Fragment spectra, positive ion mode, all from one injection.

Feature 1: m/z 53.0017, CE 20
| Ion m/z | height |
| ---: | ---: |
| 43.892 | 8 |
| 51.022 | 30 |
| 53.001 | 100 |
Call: Ion formula probably C3HO+. May be an in-source fragment. The spectrum may be mixed. Elutes at 186 s.

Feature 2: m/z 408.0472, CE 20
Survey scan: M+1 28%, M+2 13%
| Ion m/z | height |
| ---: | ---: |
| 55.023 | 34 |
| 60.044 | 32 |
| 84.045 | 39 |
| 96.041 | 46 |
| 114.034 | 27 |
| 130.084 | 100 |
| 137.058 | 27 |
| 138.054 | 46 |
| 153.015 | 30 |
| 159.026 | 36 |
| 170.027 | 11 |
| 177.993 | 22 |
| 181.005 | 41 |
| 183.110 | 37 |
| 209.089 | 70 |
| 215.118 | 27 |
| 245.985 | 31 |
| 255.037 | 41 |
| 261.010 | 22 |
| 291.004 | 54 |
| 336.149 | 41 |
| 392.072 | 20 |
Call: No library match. No confident formula. Small ions: 84.045 C4H6NO+, 60.044 C2H6NO+. Often a marker: 84.045 (glutamate or glutamine fragment); isomers are possible. Elutes at 188 s.

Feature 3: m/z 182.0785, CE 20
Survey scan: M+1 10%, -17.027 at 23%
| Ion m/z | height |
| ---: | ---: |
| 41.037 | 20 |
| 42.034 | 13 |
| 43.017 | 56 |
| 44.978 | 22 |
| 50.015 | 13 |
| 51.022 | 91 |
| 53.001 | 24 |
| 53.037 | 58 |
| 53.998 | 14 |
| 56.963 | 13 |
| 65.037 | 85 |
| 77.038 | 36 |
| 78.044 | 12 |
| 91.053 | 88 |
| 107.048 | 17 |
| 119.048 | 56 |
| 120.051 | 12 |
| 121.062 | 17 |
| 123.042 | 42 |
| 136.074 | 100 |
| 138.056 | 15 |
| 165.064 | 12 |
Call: Ion formula probably C9H12NO3+. Confidence 0.87. Elutes at 188 s.
Structure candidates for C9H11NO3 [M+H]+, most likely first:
  Tyrosine, NC(Cc1ccc(O)cc1)C(=O)O (0.30)
  o-Tyrosine, NC(Cc1ccccc1O)C(=O)O (0.06)
  other (0.64)
Fragment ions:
  41.037: C3H5+
  42.034: C2H4N+
  43.017: C2H3O+
  51.022: C4H3+
  53.001: C3HO+
  53.037: C4H5+
  53.998: C2NO+
  65.037: C5H5+
  77.038: C6H5+
  91.053: C7H7+ (loss of C2H5NO3)
  107.048: C7H7O+ (loss of C2H5NO2)
  119.048: C8H7O+ (loss of CH5NO2)
  121.062: C8H9O+ (loss of CH3NO2)
  123.042: C7H7O2+ (loss of C2H5NO)
  136.074: C8H10NO+ (loss of CH2O2)
  138.056: C7H8NO2+ (loss of C2H4O)

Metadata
Organism or sample type: Homo sapiens
Acquired on: Bruker TIMS tof MS
Material: urine
Extract: FASP filtrate
Sample: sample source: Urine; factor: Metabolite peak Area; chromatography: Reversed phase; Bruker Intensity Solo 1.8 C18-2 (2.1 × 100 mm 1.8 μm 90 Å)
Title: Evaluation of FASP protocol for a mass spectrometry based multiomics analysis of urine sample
